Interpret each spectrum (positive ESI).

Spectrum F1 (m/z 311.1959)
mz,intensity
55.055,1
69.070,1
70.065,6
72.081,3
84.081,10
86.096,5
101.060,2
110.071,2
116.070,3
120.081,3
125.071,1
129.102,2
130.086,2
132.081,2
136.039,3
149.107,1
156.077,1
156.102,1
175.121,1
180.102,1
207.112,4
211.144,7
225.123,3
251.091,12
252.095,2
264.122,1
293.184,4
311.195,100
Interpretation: Tentative composition C16H27N2O4+. The call may need more than this one scan. Eluted at 2.0 min.
Peak assignments: 55.055 C4H7+; 69.070 C5H9+; 70.065 C4H8N+; 72.081 C4H10N+; 84.081 C5H10N+; 86.096 C5H12N+; 101.060 C5H9O2+; 116.070 C5H10NO2+; 125.071 C6H9N2O+; 129.102 C6H13N2O+; 132.081 C9H10N+; 136.039 C7H6NO2+; 149.107 C9H13N2+; 156.102 C8H14NO2+; 180.102 C10H14NO2+; 207.112 C11H15N2O2+; 211.144 C11H19N2O2+; 225.123 C11H17N2O3+ loss of C5H10O; 293.184 C16H25N2O3+ loss of H2O; 311.195 C16H27N2O4+ (precursor)

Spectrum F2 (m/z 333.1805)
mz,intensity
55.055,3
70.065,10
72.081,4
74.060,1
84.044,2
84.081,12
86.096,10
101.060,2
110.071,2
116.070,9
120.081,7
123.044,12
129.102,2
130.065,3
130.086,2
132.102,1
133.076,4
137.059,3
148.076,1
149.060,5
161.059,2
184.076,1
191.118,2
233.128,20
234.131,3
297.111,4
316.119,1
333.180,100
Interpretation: Tentative formulas, best first: C18H25N2O4+ 0.32. Small ions: 133.076 C8H9N2+, 130.065 C9H8N+, 116.070 C5H10NO2+, 86.096 C5H12N+, 84.081 C5H10N+, 84.044 C4H6NO+, 74.060 C3H8NO+, 72.081 C4H10N+, 70.065 C4H8N+, 55.055 C4H7+. Often a marker: 130.065 (indole methylene), 84.081 (lysine or pipecolate immonium), 70.065 (proline immonium); isomers are possible. Eluted at 2.1 min.

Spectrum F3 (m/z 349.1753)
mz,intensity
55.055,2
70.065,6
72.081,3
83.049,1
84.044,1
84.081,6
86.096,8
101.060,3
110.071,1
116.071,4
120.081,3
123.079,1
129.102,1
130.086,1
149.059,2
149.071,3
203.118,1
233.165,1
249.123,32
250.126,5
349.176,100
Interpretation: Tentative composition C18H25N2O5+. This ion alone may not settle the call. Eluted at 2.1 min.
Peak assignments: 55.055 C4H7+; 70.065 C4H8N+; 72.081 C4H10N+; 84.081 C5H10N+; 86.096 C5H12N+; 101.060 C5H9O2+; 116.071 C5H10NO2+; 149.059 C9H9O2+; 149.071 C8H9N2O+; 233.165 C14H21N2O+; 249.123 C13H17N2O3+; 349.176 C18H25N2O5+ (precursor)

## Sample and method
Organism or sample type: Mus musculus
Acquired on: Q Exactive
Run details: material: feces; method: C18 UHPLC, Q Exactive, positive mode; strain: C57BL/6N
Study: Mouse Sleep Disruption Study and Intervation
Keywords: Sleep Disruption
MassIVE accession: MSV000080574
